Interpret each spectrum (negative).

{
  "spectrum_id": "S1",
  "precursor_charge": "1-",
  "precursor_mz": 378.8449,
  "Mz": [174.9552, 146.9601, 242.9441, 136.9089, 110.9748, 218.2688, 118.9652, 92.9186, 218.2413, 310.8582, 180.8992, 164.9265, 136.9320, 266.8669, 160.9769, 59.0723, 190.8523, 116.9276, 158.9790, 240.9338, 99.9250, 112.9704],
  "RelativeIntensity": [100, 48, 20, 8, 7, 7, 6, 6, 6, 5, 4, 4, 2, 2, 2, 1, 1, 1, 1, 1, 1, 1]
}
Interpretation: Likely inorganic or metal-containing ion. The spectrum may be mixed. RT 12.0 min. Collision energy 40.

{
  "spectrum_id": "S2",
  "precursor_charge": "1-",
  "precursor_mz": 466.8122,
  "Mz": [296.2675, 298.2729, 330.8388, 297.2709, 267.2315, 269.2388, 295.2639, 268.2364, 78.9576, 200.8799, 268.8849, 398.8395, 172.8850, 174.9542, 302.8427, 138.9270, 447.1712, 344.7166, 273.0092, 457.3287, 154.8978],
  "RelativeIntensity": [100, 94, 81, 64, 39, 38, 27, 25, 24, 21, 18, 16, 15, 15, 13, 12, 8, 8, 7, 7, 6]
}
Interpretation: Likely inorganic or metal-containing ion. A better scan would help confirm this. The spectrum may be mixed. RT 12.0 min. Collision energy 40.

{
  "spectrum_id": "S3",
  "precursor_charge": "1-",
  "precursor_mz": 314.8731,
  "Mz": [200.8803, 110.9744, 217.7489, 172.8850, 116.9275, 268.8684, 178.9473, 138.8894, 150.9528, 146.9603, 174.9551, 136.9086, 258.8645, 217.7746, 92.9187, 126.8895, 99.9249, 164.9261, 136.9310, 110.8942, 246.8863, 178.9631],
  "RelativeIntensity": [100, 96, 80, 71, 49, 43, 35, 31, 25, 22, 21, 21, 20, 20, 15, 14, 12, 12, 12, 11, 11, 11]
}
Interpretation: Likely inorganic or metal-containing ion. The spectrum may be mixed. RT 12.0 min. Collision energy 40.

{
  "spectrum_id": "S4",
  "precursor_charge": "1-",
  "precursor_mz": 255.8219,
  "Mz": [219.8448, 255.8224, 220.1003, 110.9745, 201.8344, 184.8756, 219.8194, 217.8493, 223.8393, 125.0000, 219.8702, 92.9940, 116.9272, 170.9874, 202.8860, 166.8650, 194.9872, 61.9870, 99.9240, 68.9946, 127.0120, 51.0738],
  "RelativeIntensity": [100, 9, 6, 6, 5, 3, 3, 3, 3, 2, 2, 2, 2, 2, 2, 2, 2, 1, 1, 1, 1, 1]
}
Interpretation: Likely inorganic or metal-containing ion. RT 12.0 min. Collision energy 40.

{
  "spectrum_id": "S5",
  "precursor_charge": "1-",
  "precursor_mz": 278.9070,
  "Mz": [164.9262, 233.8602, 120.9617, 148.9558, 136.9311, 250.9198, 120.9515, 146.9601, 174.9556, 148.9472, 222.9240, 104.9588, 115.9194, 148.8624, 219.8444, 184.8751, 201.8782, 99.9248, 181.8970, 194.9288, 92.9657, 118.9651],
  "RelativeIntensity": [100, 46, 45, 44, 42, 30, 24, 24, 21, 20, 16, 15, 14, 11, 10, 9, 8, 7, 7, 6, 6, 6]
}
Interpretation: Likely inorganic or metal-containing ion. The spectrum may be mixed. RT 12.0 min. Collision energy 40.

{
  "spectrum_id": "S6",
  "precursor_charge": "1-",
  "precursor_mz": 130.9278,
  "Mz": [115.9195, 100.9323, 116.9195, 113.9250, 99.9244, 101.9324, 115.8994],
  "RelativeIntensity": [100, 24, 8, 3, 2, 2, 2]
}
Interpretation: Likely inorganic or metal-containing ion. The spectrum may be mixed. RT 12.0 min. Collision energy 40.

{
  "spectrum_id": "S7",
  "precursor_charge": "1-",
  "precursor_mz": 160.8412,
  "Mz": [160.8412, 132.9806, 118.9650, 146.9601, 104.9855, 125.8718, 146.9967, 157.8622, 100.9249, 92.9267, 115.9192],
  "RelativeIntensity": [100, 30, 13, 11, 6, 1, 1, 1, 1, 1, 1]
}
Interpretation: Likely inorganic or metal-containing ion. RT 12.0 min. Collision energy 40.

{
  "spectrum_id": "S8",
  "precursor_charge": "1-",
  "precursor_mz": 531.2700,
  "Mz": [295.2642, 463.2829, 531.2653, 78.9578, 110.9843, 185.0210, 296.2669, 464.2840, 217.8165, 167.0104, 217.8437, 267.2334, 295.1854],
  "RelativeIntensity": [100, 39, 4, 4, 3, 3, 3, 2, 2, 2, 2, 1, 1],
  "annotation": ["C19H35O2-", "C23H44O7P-", "precursor", "O3P-", "", "", "", "", "", "", "", "", ""]
}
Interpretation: Ion C24H45NaO9P-, likely [M-H+HCOONa]- of C23H45O7P; structure open. Likely class: Glycerophospholipids. Another ion of the same compound would help confirm this. RT 12.0 min. Collision energy 40.

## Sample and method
Sample origin: Edwardsiella tarda
Instrument: Agilent 6470A
Material: Bacterial cells
Treatment: control (no arginine)
Time: 5 h
Medium: M9 minimal medium
Strain: ATCC 15947
Run details: chromatography: Normal phase; Agilent ZORBAX Eclipse Plus C18 (100 x 2.1 mm, 3.5 µm)
Data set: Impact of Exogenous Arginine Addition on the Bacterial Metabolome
